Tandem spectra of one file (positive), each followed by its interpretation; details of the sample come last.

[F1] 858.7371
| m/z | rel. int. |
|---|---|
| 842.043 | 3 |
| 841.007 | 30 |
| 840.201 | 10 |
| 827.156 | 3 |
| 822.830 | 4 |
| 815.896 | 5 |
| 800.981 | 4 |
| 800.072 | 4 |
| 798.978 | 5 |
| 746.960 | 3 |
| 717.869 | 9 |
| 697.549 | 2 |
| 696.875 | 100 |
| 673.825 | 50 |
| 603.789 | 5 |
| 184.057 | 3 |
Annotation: Tentative composition C50H100NO9+. Some main peaks are unassigned, so the spectrum may be mixed. RT = 64.7 min

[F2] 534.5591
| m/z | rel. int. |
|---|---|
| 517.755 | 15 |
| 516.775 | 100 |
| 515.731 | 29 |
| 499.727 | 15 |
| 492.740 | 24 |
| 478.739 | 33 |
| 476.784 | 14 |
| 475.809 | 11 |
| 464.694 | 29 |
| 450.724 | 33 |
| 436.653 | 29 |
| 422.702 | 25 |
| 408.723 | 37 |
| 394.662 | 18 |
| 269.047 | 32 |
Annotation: Tentative composition C36H72NO+. This scan alone may not settle the call. RT = 64.4 min

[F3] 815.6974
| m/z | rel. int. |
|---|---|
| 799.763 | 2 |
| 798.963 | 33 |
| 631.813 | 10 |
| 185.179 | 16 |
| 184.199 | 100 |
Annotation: Tentative composition C47H96N2O6P+. Some main peaks are unassigned, so the spectrum may be mixed. RT = 64.3 min

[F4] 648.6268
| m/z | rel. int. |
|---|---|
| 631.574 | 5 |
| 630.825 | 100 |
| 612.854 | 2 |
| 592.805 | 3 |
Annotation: Ion formula C42H82NO3+; adduct and structure open. This scan alone may not settle the call. Some main peaks are unassigned, so the spectrum may be mixed. RT = 64.2 min

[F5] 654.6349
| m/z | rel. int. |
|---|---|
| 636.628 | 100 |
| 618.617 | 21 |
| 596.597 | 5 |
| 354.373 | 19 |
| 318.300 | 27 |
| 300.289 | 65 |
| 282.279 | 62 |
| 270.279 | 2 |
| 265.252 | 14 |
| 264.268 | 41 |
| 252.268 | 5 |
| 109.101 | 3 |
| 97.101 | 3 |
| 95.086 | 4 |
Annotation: Neutral losses: H2O to 636.628, 2 H2O to 618.617. Peaks explained: 636.628 C41H82NO3+, 300.289 C18H38NO2+. Likely the lipid Cer 41:0;O3 (C41H83NO4, [M+H]+). RT = 64.1 min

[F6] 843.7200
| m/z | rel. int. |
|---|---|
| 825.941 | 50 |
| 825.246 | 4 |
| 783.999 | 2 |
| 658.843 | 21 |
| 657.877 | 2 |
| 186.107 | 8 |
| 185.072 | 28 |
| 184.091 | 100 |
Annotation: Tentative composition C49H98N2O6P+. What was isolated is the M+2 isotope of that ion. RT = 64.2 min

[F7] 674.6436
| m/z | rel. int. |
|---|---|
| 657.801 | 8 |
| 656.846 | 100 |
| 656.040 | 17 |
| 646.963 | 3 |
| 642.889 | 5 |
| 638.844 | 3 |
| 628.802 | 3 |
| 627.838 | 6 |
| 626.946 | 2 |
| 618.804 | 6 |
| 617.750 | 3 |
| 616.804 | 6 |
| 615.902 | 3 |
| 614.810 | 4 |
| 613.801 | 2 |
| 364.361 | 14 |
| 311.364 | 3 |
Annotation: Ion formula C44H84NO3+; adduct and structure open. This scan alone may not settle the call. RT = 64.5 min

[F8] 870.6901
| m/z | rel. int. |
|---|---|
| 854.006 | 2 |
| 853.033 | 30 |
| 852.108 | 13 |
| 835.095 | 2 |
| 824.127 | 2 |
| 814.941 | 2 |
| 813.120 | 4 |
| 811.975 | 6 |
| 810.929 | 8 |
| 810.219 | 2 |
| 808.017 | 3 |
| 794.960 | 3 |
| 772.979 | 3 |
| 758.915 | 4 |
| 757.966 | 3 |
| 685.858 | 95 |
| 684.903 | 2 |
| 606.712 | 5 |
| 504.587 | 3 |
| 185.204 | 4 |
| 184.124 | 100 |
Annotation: Tentative composition C50H97NO8P+. This scan alone may not settle the call. RT = 64.7 min

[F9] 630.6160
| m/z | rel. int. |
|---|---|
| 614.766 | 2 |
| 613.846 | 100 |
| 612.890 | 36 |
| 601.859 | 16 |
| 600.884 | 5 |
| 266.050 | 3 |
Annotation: Ion formula C42H80NO2+; adduct and structure open. This scan alone may not settle the call. Some main peaks are unassigned, so the spectrum may be mixed. RT = 64.2 min

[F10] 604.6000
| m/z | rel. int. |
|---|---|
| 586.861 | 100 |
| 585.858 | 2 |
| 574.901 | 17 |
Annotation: Ion formula C40H78NO2+; adduct and structure open. This scan alone may not settle the call. Some main peaks are unassigned, so the spectrum may be mixed. RT = 64.2 min

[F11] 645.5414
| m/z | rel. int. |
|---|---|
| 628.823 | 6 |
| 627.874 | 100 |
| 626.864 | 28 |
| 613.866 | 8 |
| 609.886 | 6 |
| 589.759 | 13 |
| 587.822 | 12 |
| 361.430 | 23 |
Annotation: Ion formula C39H74NaO5+; adduct and structure open. This scan alone may not settle the call. RT = 64.1 min

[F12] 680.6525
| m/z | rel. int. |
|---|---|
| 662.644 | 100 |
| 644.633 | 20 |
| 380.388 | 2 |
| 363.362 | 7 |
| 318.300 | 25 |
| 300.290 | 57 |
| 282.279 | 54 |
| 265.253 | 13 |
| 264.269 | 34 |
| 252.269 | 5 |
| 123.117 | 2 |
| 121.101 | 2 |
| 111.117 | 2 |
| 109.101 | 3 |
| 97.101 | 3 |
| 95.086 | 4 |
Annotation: Neutral losses: H2O to 662.644, 2 H2O to 644.633. Main product ions: 662.644 C43H84NO3+, 300.290 C18H38NO2+. Tentatively the lipid Cer 43:1;O3 (C43H85NO4, [M+H]+). RT = 64.2 min

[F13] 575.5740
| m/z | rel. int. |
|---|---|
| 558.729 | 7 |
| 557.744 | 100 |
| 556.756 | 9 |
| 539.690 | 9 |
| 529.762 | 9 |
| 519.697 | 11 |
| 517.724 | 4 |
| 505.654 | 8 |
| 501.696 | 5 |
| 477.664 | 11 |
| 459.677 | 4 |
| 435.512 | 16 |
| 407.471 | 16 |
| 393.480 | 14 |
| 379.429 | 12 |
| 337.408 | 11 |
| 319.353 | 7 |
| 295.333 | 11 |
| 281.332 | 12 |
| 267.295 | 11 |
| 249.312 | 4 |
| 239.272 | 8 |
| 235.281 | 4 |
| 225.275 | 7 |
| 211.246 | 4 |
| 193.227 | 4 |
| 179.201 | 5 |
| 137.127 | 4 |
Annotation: Ion formula C39H75O2+; adduct and structure open. This ion alone may not settle the call. RT = 64.4 min

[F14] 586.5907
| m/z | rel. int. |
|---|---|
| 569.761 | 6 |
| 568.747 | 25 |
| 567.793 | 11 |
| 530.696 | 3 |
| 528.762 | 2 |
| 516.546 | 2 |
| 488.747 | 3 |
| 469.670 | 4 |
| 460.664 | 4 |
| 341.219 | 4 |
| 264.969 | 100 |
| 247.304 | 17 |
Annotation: Tentative composition C40H76NO+. This ion alone may not settle the call. RT = 64.3 min

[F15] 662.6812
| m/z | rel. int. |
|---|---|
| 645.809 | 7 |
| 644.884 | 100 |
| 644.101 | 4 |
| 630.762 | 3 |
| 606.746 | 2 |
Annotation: Likely inorganic or metal-containing ion. This scan alone may not settle the call. RT = 64.5 min

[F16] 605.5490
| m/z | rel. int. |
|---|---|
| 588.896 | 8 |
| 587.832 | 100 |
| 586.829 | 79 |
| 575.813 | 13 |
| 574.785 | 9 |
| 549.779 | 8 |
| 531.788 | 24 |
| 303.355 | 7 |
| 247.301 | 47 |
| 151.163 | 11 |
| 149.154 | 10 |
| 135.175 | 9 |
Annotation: Ion formula C39H73O4+; adduct and structure open. This scan alone may not settle the call. RT = 64.1 min

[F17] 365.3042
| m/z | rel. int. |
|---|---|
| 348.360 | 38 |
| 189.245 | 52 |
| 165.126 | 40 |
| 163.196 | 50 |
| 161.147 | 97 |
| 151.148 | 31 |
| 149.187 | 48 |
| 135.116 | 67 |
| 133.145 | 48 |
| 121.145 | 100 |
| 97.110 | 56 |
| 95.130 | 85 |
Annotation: Assigned ions: 151.148 C11H19+, 135.116 C10H15+. Tentative composition C23H41O3+. Some main peaks are unassigned, so the spectrum may be mixed. RT = 64.4 min

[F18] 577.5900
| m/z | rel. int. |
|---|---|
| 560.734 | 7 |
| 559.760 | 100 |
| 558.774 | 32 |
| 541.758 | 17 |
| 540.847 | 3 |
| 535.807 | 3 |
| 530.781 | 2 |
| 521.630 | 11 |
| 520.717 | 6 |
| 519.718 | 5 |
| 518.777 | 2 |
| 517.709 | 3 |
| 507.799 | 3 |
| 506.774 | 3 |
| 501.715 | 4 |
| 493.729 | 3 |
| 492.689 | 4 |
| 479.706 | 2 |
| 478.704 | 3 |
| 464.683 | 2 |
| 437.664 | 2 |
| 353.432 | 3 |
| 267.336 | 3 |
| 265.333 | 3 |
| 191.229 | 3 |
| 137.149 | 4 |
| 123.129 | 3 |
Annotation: Tentative composition C39H77O2+. This scan alone may not settle the call. RT = 64.6 min

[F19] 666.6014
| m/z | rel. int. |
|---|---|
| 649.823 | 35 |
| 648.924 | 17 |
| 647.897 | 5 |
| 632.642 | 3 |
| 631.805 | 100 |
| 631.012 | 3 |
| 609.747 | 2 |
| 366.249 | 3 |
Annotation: Ion formula C41H80NO5+; adduct and structure open. This scan alone may not settle the call. Some main peaks are unassigned, so the spectrum may be mixed. RT = 64.3 min

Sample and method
Species: Homo sapiens
Acquired on: LTQ Orbitrap Velos
Sample: treatment: mock infection; material: primary human airway epithelial cells; method: lipidomics LC-MS/MS positive mode, HSS T3 column, LTQ Orbitrap Velos; time: 12 h
Dataset: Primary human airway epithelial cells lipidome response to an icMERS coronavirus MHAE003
